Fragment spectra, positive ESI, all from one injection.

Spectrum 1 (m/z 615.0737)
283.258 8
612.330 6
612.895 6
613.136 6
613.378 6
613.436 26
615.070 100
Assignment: Ion formula probably C29H25Cl2N2O7S+. A better scan would help confirm this. Eluted at 9.8 min.

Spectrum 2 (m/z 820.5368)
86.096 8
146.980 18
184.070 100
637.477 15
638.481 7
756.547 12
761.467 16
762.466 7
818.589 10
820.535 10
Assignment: Neutral losses: C3H9N to 761.467. Low-mass fragments fit 86.096 C5H12N+. Eluted at 9.3 min.

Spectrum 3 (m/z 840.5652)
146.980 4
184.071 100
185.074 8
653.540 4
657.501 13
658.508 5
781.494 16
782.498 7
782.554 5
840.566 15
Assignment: Ion formula probably C44H84NNaO10P+. This ion alone may not settle the call. Estimated probability 0.63. Eluted at 9.1 min.

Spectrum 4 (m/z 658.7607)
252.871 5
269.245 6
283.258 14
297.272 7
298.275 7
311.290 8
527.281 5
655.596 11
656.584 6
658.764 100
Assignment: Reads as inorganic or metal-containing ion. A better scan would help confirm this. Estimated probability 0.78. Eluted at 9.7 min.

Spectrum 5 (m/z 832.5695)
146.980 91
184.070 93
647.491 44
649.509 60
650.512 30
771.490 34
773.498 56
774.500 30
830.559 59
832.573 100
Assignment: Neutral losses: C3H9N to 773.498. Eluted at 9.8 min.

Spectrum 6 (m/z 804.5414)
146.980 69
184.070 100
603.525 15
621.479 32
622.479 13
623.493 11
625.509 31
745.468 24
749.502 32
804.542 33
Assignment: Neutral losses: C3H9N to 745.468. Eluted at 9.6 min.

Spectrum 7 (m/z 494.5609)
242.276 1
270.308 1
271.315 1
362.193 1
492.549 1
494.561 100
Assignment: Reads as inorganic or metal-containing ion. A better scan would help confirm this. Estimated probability 0.64. Eluted at 9.2 min.

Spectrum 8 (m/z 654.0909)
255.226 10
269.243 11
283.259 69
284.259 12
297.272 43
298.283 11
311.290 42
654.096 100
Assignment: Reads as inorganic or metal-containing ion. A better scan would help confirm this. Estimated probability 0.75. Eluted at 9.5 min.

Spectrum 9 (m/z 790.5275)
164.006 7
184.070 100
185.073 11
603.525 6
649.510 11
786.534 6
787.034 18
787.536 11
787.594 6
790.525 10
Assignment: Ion formula probably C45H75NO8P+. What was isolated is the M+2 isotope of that ion. Eluted at 9.6 min.

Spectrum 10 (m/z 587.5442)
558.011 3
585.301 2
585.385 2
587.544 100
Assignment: Reads as inorganic or metal-containing ion. A better scan would help confirm this. Estimated probability 0.60. Eluted at 9.4 min.

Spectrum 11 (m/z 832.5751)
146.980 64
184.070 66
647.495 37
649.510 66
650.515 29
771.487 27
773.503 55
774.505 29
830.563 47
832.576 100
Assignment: Neutral losses: C3H9N to 773.503. Eluted at 9.2 min.

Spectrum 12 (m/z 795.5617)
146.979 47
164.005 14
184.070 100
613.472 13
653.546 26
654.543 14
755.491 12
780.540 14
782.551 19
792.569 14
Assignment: Ion formula probably C44H80N2O8P+. Eluted at 9.7 min.

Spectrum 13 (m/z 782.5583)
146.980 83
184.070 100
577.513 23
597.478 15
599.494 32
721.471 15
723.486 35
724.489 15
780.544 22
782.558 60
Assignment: Ion formula probably C42H80NNaO8P+. What was isolated is the M+2 isotope of that ion. Estimated probability 0.87. Eluted at 9.6 min.

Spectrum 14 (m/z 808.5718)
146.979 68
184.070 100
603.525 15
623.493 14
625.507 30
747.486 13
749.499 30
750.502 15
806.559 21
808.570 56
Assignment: Ion formula probably C46H81NO8P+. What was isolated is the M+2 isotope of that ion. Eluted at 9.7 min.

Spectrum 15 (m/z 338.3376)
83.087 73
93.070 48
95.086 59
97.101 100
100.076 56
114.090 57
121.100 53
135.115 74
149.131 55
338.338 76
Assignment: Low-mass fragments fit 97.101 C7H13+, 95.086 C7H11+, 93.070 C7H9+. Eluted at 9.2 min.

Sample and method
Species: Mus musculus
Mass spectrometer: impact
Preparation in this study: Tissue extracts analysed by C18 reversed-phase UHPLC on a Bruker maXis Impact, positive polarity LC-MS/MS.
Material: uterus
Treatment: Trichomonas colonization
Method: C18 RP-UHPLC positive maXis Impact
Tags: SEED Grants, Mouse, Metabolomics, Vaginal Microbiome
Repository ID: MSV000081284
